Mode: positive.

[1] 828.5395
86.096 : 21
125.001 : 21
184.072 : 934 [C5H15NO4P+]
792.517 : 42 [C44H75NO9P+ (loss of 2 H2O)]
810.527 : 147 [C44H77NO10P+ (loss of H2O)]
811.530 : 26
828.536 : 999 [precursor]
Result: Likely formula C44H78NO11P ([M+H]+, ion C44H79NO11P+). Likely class: Glycerophospholipids. (p = 0.83).
Ranked candidates for C44H78NO11P [M+H]+: CCCCCC=CCC1C(=CC2OC2CCCC(=O)OC(COC(=O)CCCCCCCCCCCCCCC)COP(=O)([O-])OCC[N+](C)(C)C)C(=O)CC1O, p=0.46; CCCCCCCCCCCCCCCC(=O)OCC(COP(=O)([O-])OCC[N+](C)(C)C)OC(=O)CCCC=CCC1OC1C=C1C(=O)CC(O)C1CCCCC, p=0.04; CCCCCC=CCC1OC1C=C1C(=O)CC(O)C1CCCC(=O)OC(COC(=O)CCCCCCCCCCCCCCC)COP(=O)([O-])OCC[N+](C)(C)C, p=0.04; other, p=0.46

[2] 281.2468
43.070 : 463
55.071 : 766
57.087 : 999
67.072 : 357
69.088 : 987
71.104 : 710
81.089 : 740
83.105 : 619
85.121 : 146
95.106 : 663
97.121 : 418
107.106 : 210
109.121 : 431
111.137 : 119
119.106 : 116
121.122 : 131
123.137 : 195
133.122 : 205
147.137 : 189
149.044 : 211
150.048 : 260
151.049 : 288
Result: By mass alone: 147.137 C8H19O2+, 133.122 C7H17O2+, 119.106 C6H15O2+.

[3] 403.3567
57.073 : 112
67.055 : 213
69.072 : 263
71.087 : 109
81.071 : 183 [C6H9+]
83.087 : 226
93.071 : 139 [C7H9+]
95.086 : 108 [C7H11+]
105.072 : 118
107.088 : 139
123.118 : 148
131.086 : 117 [C10H11+]
135.119 : 170
163.148 : 144 [C12H19+]
177.163 : 119 [C13H21+]
189.165 : 118 [C14H21+]
209.153 : 109 [C13H21O2+ (loss of C14H26)]
261.256 : 142 [C19H33+ (loss of C8H14O2)]
291.233 : 108 [C19H31O2+ (loss of C8H16)]
305.245 : 130 [C20H33O2+ (loss of C7H14)]
319.262 : 208 [C21H35O2+ (loss of C6H12)]
403.357 : 999 [precursor]
Result: Composition C27H47O2+; not identified further. (p = 0.97).

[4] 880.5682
86.097 : 43 [C5H12N+]
155.054 : 6
169.136 : 12
184.074 : 77 [C12H10NO+]
185.080 : 7
373.229 : 5
417.736 : 9
633.451 : 5
697.498 : 86
698.510 : 6
726.411 : 6
756.325 : 6
821.492 : 165 [C45H74O11P+ (loss of C3H9N)]
822.497 : 20
830.591 : 6
848.508 : 8
862.565 : 16 [C48H81NO10P+ (loss of H2O)]
880.565 : 999 [precursor]
Result: Tentative composition C48H83NO11P+. Likely class: Glycerophospholipids. (p = 0.66).

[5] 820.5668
86.096 : 24
104.107 : 20
184.073 : 999 [C5H15NO4P+]
185.076 : 27
761.433 : 39
802.536 : 281
803.542 : 52
820.564 : 828 [precursor]
Result: Tentative composition C43H83NO11P+. (p = 0.54).

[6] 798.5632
67.054 : 25
86.092 : 32
104.106 : 29
107.086 : 63 [C8H11+]
121.099 : 31
184.073 : 999 [C5H15NO4P+]
185.076 : 184
186.076 : 54
199.164 : 26
207.113 : 24
282.274 : 26
295.227 : 25
364.259 : 32
593.478 : 24
621.489 : 23
639.500 : 41
647.404 : 35
648.413 : 43
739.440 : 86
762.539 : 87 [C44H77NO7P+ (loss of 2 H2O)]
780.550 : 476 [C44H79NO8P+ (loss of H2O)]
781.547 : 49
Result: Likely the lipid PC 36:4;O (C44H80NO9P, [M+H]+). (p = 0.89).

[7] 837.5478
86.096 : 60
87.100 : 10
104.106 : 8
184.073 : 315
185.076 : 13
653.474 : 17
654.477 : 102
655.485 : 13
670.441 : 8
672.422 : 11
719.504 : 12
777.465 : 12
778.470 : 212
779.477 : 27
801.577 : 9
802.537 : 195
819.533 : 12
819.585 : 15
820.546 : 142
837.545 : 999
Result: Precursor loses C3H9N to 778.470. By mass alone: 86.096 C5H12N+.

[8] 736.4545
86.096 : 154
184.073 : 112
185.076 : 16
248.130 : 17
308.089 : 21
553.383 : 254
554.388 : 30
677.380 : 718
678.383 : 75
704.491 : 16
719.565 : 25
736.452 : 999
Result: Precursor loses C3H9N to 677.380. By mass alone: 86.096 C5H12N+.

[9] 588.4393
60.082 : 24
86.096 : 24
104.107 : 867 [C5H14NO+]
124.999 : 27
184.072 : 74 [C5H15NO4P+]
309.202 : 55
311.219 : 66
317.206 : 19
588.436 : 999 [precursor]
Result: Likely formula C32H63NO6P ([M]+, ion C32H63NO6P+). Likely class: Glycerophospholipids. (p = 0.93).

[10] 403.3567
43.055 : 151 [C3H7+]
55.056 : 150
57.071 : 315 [C4H9+]
67.055 : 166 [C5H7+]
69.070 : 218 [C5H9+]
71.085 : 142 [C5H11+]
81.070 : 167 [C6H9+]
83.086 : 192 [C6H11+]
93.071 : 108
95.085 : 218 [C7H11+]
97.100 : 199 [C7H13+]
109.101 : 119 [C8H13+]
121.102 : 183 [C9H13+]
123.044 : 816 [C7H7O2+]
149.133 : 123 [C11H17+]
163.147 : 184 [C12H19+]
177.164 : 141 [C13H21+]
277.213 : 113
291.231 : 125 [C19H31O2+ (loss of C8H16)]
305.245 : 160 [C20H33O2+ (loss of C7H14)]
333.276 : 128 [C22H37O2+ (loss of C5H10)]
403.354 : 999 [precursor]
Result: Likely formula C27H46O2 ([M+H]+, ion C27H47O2+). (p = 0.73).

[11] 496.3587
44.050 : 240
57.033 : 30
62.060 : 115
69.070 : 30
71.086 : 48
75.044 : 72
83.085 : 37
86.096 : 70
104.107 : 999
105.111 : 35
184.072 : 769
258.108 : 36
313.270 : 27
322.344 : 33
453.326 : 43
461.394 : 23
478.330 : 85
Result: By mass alone: 104.107 C5H14NO+, 86.096 C5H12N+, 75.044 C3H7O2+, 62.060 C2H8NO+, 44.050 C2H6N+. Commonly read as 104.107 (choline), though other structures fit.

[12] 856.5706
86.098 : 21
184.072 : 459 [C5H15NO4P+]
185.077 : 17
186.074 : 13
673.502 : 29
797.490 : 90 [C43H74O11P+ (loss of C3H9N)]
798.496 : 11
820.545 : 12
838.555 : 91 [C46H81NO10P+ (loss of H2O)]
839.559 : 12
846.565 : 12
856.566 : 999 [precursor]
Result: Tentative composition C46H83NO11P+. (p = 0.79).

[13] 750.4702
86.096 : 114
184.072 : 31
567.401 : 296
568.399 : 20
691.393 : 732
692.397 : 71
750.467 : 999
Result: Precursor loses C3H9N to 691.393. By mass alone: 86.096 C5H12N+.

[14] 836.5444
60.081 : 8
71.073 : 13
86.096 : 32 [C5H12N+]
104.105 : 8
124.999 : 12
147.985 : 7
184.072 : 304 [C5H15NO4P+]
522.220 : 8
617.454 : 8
628.387 : 9
653.473 : 92
654.468 : 6
758.347 : 11
775.447 : 8
776.448 : 7
777.462 : 160
778.472 : 31
818.536 : 22 [C46H77NO9P+ (loss of H2O)]
836.539 : 999 [precursor]
Result: [M+H]+ of C46H78NO10P; a weak lead is CCCc1oc(CCCCCCCCC(=O)OCC(COP(=O)([O-])OCC[N+](C)(C)C)OC(=O)CCCC=CCC=CCC=CCC=CCCCCCO)c(C)c1C or something close to it. Likely class: Glycerophospholipids. (p = 0.51).

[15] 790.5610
86.096 : 70 [C5H12N+]
104.107 : 47 [C5H14NO+]
184.072 : 999 [C5H15NO4P+]
607.434 : 22
650.439 : 61 [C33H65NO9P+ (loss of C9H16O)]
731.417 : 45
754.530 : 47
772.547 : 268 [C42H79NO9P+ (loss of H2O)]
790.556 : 869 [precursor]
Result: Likely formula C42H80NO10P ([M+H]+, ion C42H81NO10P+). Likely class: Glycerophospholipids. (p = 0.89).

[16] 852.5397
69.069 : 15 [C5H9+]
86.095 : 42 [C5H12N+]
159.091 : 14
166.062 : 11
184.072 : 322 [C5H15NO4P+]
355.186 : 10
443.149 : 26
484.256 : 14
496.342 : 10
544.468 : 10
548.262 : 26 [C25H43NO10P+]
669.471 : 44
769.156 : 26
793.464 : 233 [C43H70O11P+ (loss of C3H9N)]
794.460 : 29 [C42H69NO11P+ (loss of C4H10)]
802.535 : 12
803.533 : 10
816.557 : 71
834.450 : 11
834.529 : 89 [C46H77NO10P+ (loss of H2O)]
835.537 : 30
852.535 : 999 [precursor]
Result: Tentative composition C46H79NO11P+. Likely class: Glycerophospholipids. (p = 0.78).
Ranked candidates for C46H78NO11P [M+H]+: CCC=CCC=CCC=CCCCCCCCC(=O)OC(COC(=O)CCCC=CCC1C(O)CC(=O)C1C=CC(O)CCCCC)COP(=O)([O-])OCC[N+](C)(C)C, p=0.06; CCC=CCC=CCC=CCCCCCCCC(=O)OCC(COP(=O)([O-])OCC[N+](C)(C)C)OC(=O)CCCC=CCC1C(O)CC(=O)C1C=CC(O)CCCCC, p=0.05; CCCCCC=CCC=CCC=CCCCCC(=O)OCC(COP(=O)([O-])OCC[N+](C)(C)C)OC(=O)CCCC=CCC1C(O)CC(=O)C1C=CC(O)CCCCC, p=0.03; other, p=0.86

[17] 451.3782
57.070 : 152 [C4H9+]
67.055 : 142 [C5H7+]
69.070 : 150 [C5H9+]
81.070 : 305 [C6H9+]
83.086 : 148 [C6H11+]
95.085 : 248 [C7H11+]
97.101 : 168 [C7H13+]
105.071 : 102
109.101 : 319 [C8H13+]
123.117 : 100 [C9H15+]
133.101 : 128 [C10H13+]
135.114 : 91
151.148 : 88 [C11H19+]
165.125 : 97
249.255 : 96
273.255 : 84
391.356 : 86 [C26H47O2+ (loss of C2H4O2)]
397.343 : 117 [C28H45O+ (loss of 3 H2O)]
405.369 : 167 [C27H49O2+ (loss of CH2O2)]
415.354 : 999 [C28H47O2+ (loss of 2 H2O)]
416.360 : 110
433.363 : 104
Result: Likely formula C28H50O4 ([M+H]+, ion C28H51O4+). (p = 0.81).

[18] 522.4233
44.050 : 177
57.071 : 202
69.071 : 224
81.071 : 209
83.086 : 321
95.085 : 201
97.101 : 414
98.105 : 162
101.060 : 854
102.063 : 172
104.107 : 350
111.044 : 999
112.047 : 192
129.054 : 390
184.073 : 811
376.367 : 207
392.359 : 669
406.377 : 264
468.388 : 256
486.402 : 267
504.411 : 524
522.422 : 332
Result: Precursor loses H2O to 504.411, 2 H2O to 486.402, C6H10O4 to 376.367. By mass alone: 104.107 C5H14NO+, 97.101 C7H13+, 95.085 C7H11+, 83.086 C6H11+, 81.071 C6H9+, 57.071 C4H9+, 44.050 C2H6N+. Commonly read as 104.107 (choline), though other structures fit.

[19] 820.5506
184.072 : 999 [C5H15NO4P+]
637.469 : 34
761.471 : 62 [C43H70O9P+ (loss of C3H9N)]
802.536 : 899 [C46H77NO8P+ (loss of H2O)]
803.541 : 128
820.543 : 345 [precursor]
Result: Likely formula C46H78NO9P ([M+H]+, ion C46H79NO9P+). This scan alone may not settle the call. (p = 0.77).

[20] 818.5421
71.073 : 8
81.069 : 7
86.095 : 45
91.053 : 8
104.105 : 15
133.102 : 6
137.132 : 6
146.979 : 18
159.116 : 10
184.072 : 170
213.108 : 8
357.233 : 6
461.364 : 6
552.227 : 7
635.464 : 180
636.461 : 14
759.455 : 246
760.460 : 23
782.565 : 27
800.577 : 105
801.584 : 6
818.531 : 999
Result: Precursor loses HCl to 782.565. By mass alone: 86.095 C5H12N+.

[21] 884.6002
60.079 : 11
86.094 : 20
97.065 : 19
104.106 : 18
126.101 : 13
184.072 : 486 [C5H15NO4P+]
701.532 : 40
701.581 : 11
728.484 : 17
768.517 : 15
824.242 : 11
825.516 : 66
826.527 : 22 [C44H77NO11P+ (loss of C4H10)]
830.560 : 10
848.570 : 14
866.472 : 12
866.588 : 187 [C48H85NO10P+ (loss of H2O)]
867.591 : 28
869.052 : 12
884.598 : 999 [precursor]
Result: Likely formula C48H86NO11P ([M+H]+, ion C48H87NO11P+). Likely class: Glycerophospholipids. (p = 0.82).

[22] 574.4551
95.086 : 74 [C7H11+]
97.101 : 114 [C7H13+]
102.128 : 180 [C6H16N+]
125.096 : 62 [C8H13O+]
133.103 : 53
137.133 : 65 [C10H17+]
147.117 : 62 [C11H15+]
149.132 : 70 [C11H17+]
171.100 : 177
172.103 : 52
173.099 : 56
184.072 : 59 [C7H10N3O3+]
279.228 : 100 [C13H31N2O4+]
386.344 : 71
389.341 : 93 [C26H45O2+ (loss of C8H15N3O2)]
413.338 : 59
520.422 : 87
538.436 : 95 [C34H56N3O2+ (loss of 2 H2O)]
539.444 : 93
556.445 : 305 [C34H58N3O3+ (loss of H2O)]
557.455 : 372
574.453 : 999 [precursor]
Result: Tentative composition C34H60N3O4+. (p = 0.69).

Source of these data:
Sample origin: Homo sapiens
Instrument: 6545 Q-TOF LC/MS
Study: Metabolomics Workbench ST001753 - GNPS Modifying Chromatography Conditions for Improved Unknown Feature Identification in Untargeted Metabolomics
